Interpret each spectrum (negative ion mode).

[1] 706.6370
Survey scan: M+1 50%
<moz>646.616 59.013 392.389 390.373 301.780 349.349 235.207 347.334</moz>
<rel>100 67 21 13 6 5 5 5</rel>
The ion is C44H84NO5-. Eluted at 486 s. Energy setting: 40.

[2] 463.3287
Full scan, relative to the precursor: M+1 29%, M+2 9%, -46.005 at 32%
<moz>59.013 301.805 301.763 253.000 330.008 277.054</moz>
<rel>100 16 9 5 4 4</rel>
Tentative composition C24H47O8-. This scan alone may not settle the call. Eluted at 487 s. Energy setting: 40.

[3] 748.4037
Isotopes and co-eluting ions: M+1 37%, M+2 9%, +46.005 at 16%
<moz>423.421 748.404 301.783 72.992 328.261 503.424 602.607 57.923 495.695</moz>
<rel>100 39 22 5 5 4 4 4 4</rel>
Formula candidates: C36H63NO13P- 0.28; C38H58N3O12- 0.15. Eluted at 487 s. Energy setting: 40.

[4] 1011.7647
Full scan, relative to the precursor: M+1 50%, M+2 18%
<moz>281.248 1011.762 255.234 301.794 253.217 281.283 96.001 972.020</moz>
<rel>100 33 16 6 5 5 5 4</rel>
<assignment>"C18H33O2-" "C58H108O11P- precursor" "" "" "C16H29O2-" "" "" ""</assignment>
C58H108O11P-; most likely C58H109O11P as [M-H]-. No structure assigned. Confidence 0.70. Eluted at 487 s. Energy setting: 40.
Possible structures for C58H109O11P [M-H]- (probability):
  CCCCC=CCCCCCCCC(=O)OC(CO)COP(=O)(O)OCC(COC(=O)CCCCCCCC=CCCCCCCCC)OC(=O)CCCCCCCCCCCCCCCCCCC (0.06)
  CCCCCCCCC=CCCCCCCCCCCCC(=O)OC(COC(=O)CCCCCCCC=CCCCCCCCC)COP(=O)(O)OCC(CO)OC(=O)CCCCCCCCCCC (0.04)
  CCCCCCCCC=CCCCCCCCC(=O)OCC(COP(=O)(O)OCC(CO)OC(=O)CCCCCCCCCCCCCCC)OC(=O)CCCCCCCC=CCCCCCCCC (0.04)
  CCCCC=CCCCCCCCC(=O)OCC(COP(=O)(O)OCC(CO)OC(=O)CCCCCCCC=CCCCCCCCC)OC(=O)CCCCCCCCCCCCCCCCCCC (0.04)
  something else (0.82)

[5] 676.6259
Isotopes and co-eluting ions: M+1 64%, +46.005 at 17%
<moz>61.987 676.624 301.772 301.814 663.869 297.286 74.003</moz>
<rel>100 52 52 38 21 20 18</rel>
Reads as inorganic or metal-containing ion. Confidence 0.65. Eluted at 487 s. Energy setting: 40.

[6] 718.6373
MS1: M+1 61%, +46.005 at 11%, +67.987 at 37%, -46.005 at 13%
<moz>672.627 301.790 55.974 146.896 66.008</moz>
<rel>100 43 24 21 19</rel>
Tentative composition C45H84NO5-. Some main peaks are unassigned, so the spectrum may be mixed. Eluted at 488 s. Energy setting: 40.

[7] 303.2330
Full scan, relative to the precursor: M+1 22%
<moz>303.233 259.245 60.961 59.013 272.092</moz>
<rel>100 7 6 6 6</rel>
Tentative composition C20H31O2-. This scan alone may not settle the call. Eluted at 488 s. Energy setting: 40.

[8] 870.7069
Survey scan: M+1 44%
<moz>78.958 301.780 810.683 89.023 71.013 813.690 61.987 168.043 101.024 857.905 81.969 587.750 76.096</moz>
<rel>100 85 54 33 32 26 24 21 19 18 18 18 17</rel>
Tentative composition C50H96NO10-. Some main peaks are unassigned, so the spectrum may be mixed. Eluted at 488 s. Energy setting: 40.

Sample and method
Species: Homo sapiens; Rickettsia parkeri
MS platform: Thermo Q Exactive HF hybrid Orbitrap
Material: A549 cells
Strain: A549
Time: 4 days
Treatment: Rickettsia parkeri infection
Dataset: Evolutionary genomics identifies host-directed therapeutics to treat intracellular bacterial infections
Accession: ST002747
